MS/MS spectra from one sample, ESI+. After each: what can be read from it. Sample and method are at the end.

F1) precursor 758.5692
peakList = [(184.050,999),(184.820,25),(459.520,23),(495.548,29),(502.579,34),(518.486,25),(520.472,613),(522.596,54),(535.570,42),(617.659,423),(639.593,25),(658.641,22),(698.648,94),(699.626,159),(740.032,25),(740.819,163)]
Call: A weak lead: PC 34:2, C42H80NO8P, [M+H]+. Elutes at 2678 s.
Peaks: m/z 522.596 C36H76N+ | m/z 520.472 C33H62NO3+

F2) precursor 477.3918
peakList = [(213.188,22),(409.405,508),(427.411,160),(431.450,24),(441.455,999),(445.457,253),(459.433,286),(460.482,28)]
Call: The ion is C30H53O4+. A better scan would help confirm this. Much of the strong signal is not assigned to this ion. Elutes at 2680 s.

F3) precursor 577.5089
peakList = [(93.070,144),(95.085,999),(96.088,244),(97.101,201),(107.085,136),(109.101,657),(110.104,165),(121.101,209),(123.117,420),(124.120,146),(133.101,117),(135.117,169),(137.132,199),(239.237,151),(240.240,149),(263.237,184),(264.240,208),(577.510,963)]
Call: Low-mass fragments fit 137.132 C10H17+, 135.117 C10H15+, 133.101 C10H13+, 123.117 C9H15+, 121.101 C9H13+, 109.101 C8H13+, 107.085 C8H11+, 97.101 C7H13+, 95.085 C7H11+, 93.070 C7H9+. Formula candidates: C37H70O2P+ (score 0.77, explains 74%). Elutes at 2680 s.

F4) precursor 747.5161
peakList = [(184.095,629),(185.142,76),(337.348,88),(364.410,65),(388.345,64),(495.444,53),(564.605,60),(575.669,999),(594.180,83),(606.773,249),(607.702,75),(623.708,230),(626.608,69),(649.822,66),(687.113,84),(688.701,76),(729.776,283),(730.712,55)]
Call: Ion formula probably C40H76O10P+. Another ion of the same compound would help confirm this. Much of the strong signal is not assigned to this ion. Elutes at 2688 s.

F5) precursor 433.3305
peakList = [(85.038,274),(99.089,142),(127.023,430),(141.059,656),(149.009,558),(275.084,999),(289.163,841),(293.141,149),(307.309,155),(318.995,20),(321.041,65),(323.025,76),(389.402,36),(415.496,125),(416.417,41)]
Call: Ion formula probably C27H45O4+. A better scan would help confirm this. Much of the strong signal is not assigned to this ion. Elutes at 2689 s.

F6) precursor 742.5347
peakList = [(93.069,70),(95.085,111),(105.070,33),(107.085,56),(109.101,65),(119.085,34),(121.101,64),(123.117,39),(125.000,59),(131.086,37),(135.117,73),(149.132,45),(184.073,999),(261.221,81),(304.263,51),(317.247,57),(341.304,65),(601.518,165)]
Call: Ion formula probably C41H77NO8P+. Likely class: Glycerophospholipids. A better scan would help confirm this. Elutes at 2696 s.
Peaks: m/z 601.518 C39H69O4+ | m/z 341.304 C21H41O3+ | m/z 317.247 C21H33O2+ | m/z 304.263 C20H34NO+ | m/z 261.221 C18H29O+ | m/z 184.073 C5H15NO4P+ | m/z 149.132 C11H17+ | m/z 135.117 C10H15+ | m/z 125.000 C2H6O4P+ | m/z 121.101 C9H13+ | m/z 109.101 C8H13+ | m/z 107.085 C8H11+ | m/z 95.085 C7H11+ | m/z 93.069 C7H9+

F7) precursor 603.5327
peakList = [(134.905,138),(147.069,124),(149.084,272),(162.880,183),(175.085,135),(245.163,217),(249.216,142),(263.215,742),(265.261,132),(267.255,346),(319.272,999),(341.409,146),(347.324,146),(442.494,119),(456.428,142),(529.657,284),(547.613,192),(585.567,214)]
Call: The ion is C39H71O4+. A better scan would help confirm this. Much of the strong signal is not assigned to this ion. Elutes at 2703 s.

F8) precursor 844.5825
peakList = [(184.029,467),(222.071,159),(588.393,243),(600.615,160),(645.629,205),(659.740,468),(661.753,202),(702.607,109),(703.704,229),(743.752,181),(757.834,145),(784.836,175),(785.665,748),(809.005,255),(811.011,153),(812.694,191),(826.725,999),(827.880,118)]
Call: Ion formula probably C49H83NO8P+. Much of the strong signal is not assigned to this ion. Elutes at 2725 s.

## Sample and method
Organism or sample type: Papio anubis
Mass spectrometer: LTQ Orbitrap Velos (Thermo Scientific)
Preparation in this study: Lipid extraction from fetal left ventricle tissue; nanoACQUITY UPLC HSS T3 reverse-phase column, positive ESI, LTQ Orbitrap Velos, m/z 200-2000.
Material: fetal cardiac tissue
Study: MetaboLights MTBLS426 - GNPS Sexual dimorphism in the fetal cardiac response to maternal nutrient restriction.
Tags: Papio anubis
Accession: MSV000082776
